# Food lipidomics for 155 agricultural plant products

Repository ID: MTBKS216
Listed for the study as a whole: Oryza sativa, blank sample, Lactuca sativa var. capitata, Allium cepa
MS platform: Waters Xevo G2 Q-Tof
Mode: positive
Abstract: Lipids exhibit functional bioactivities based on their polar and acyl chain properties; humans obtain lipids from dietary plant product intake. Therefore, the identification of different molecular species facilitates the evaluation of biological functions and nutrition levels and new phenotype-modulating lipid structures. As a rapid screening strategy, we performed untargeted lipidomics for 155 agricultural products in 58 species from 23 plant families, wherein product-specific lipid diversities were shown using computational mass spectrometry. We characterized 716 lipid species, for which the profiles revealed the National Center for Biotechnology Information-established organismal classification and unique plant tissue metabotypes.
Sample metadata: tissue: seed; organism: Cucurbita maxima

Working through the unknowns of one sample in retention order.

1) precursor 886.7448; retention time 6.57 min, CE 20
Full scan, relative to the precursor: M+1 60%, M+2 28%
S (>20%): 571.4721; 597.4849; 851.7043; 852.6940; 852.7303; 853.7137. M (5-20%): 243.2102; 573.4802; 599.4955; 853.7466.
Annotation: Ion formula probably C55H100NO7+. This scan alone may not settle the call.

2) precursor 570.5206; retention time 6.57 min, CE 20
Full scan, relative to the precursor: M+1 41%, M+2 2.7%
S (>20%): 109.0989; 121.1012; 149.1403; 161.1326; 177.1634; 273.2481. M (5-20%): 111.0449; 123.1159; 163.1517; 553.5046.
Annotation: Fragments with one fitting formula: 161.1326 C12H17+, 149.1403 C5H17N4O+, 121.1012 C9H13+, 111.0449 C6H7O2+.

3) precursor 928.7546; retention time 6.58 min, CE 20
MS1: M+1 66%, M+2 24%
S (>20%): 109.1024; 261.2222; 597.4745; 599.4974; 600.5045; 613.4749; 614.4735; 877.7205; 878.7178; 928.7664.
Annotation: Ion formula probably C57H102NO8+. This scan alone may not settle the call. Estimated probability 0.72.
Assigned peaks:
  928.7664 = C57H102NO8+ (precursor)
  878.7178 = C56H96NO6+ loss of CH6O2
  877.7205 = C56H95NO6+•
  613.4749 = C38H63NO5+•
  597.4745 = C35H65O7+
  261.2222 = C18H29O+
  109.1024 = C8H13+

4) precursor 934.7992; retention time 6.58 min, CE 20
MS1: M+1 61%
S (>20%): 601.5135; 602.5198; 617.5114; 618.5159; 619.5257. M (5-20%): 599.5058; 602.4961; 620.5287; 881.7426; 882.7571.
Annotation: Ion formula probably C57H108NO8+.
Assigned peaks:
  882.7571 = C56H100NO6+ loss of CH8O2
  619.5257 = C39H71O5+
  617.5114 = C39H69O5+
  602.4961 = C34H68NO7+

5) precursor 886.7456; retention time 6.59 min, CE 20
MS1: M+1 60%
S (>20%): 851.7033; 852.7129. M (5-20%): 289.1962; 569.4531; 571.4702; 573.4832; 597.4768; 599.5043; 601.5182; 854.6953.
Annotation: Ion formula probably C55H100NO7+. This scan alone may not settle the call.

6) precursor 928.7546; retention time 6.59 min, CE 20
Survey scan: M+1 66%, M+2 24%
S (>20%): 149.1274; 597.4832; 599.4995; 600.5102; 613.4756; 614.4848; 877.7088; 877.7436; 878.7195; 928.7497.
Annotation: Ion formula probably C57H102NO8+. This scan alone may not settle the call.

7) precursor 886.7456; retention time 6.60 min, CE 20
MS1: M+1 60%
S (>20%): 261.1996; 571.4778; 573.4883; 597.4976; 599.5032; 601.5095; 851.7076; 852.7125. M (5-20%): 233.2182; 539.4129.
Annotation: Ion formula probably C55H100NO7+. Class: Glycerolipids. Estimated probability 0.74.
Assigned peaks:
  852.7125 = C54H94NO6+ loss of CH6O
  851.7076 = C55H95O6+ loss of H2O + NH3
  601.5095 = C38H67NO4+•
  599.5032 = C39H67O4+
  573.4883 = C37H65O4+

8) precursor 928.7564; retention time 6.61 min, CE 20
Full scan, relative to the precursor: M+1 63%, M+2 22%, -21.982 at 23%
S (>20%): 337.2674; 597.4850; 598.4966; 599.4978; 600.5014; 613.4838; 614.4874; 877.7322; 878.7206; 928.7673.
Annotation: Ion formula probably C57H102NO8+. Class: Glycerolipids. Estimated probability 0.74.
Assigned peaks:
  928.7673 = C57H102NO8+ (precursor)
  878.7206 = C56H96NO6+ loss of CH6O2
  613.4838 = C39H65O5+
  598.4966 = C39H66O4+•
  597.4850 = C39H65O4+

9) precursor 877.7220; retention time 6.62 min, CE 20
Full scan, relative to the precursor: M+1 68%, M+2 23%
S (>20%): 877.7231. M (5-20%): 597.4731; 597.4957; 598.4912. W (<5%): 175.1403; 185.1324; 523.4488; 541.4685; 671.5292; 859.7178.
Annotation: Losses from the precursor: H2O to 859.7178.

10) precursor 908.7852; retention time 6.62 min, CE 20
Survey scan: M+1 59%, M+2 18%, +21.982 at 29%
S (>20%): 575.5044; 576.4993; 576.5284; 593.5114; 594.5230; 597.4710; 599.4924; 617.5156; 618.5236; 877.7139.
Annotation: Ion formula probably C55H106NO8+. Estimated probability 0.74.
Assigned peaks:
  618.5236 = C39H70O5+•
  599.4924 = C35H67O7+
  597.4710 = C35H65O7+
  593.5114 = C37H69O5+
  576.4993 = C36H66NO4+
  575.5044 = C37H67O4+

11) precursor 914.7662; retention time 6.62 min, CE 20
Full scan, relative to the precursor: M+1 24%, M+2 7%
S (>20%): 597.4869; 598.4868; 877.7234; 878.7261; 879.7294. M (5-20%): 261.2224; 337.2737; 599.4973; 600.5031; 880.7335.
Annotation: Ion formula probably C57H102NO7+. What was isolated is the M+2 isotope of that ion. Estimated probability 0.78.

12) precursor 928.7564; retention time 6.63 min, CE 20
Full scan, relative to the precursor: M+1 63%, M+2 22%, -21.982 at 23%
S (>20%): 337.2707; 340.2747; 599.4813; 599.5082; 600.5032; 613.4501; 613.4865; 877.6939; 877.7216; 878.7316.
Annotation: Ion formula probably C57H102NO8+.

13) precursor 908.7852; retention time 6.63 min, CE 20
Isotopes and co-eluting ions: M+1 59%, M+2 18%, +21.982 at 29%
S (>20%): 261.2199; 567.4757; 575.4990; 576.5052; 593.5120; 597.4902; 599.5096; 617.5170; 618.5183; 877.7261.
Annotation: Ion formula probably C55H106NO8+. This scan alone may not settle the call.

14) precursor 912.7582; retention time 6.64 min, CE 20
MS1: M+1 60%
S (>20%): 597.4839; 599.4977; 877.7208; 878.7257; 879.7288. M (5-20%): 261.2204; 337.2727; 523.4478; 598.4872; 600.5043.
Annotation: Ion formula probably C57H102NO7+.

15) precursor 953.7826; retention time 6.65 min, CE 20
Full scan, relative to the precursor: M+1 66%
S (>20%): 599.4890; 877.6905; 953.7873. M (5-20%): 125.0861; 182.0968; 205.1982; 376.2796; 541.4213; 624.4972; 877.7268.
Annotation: Ion formula probably C59H105N2O7+. This ion alone may not settle the call. Estimated probability 0.83.
Assigned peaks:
  953.7873 = C59H105N2O7+ (precursor)
  877.7268 = C57H97O6+ loss of C2H8N2O
  624.4972 = C40H66NO4+
  599.4890 = C35H67O7+
  182.0968 = C13H12N+
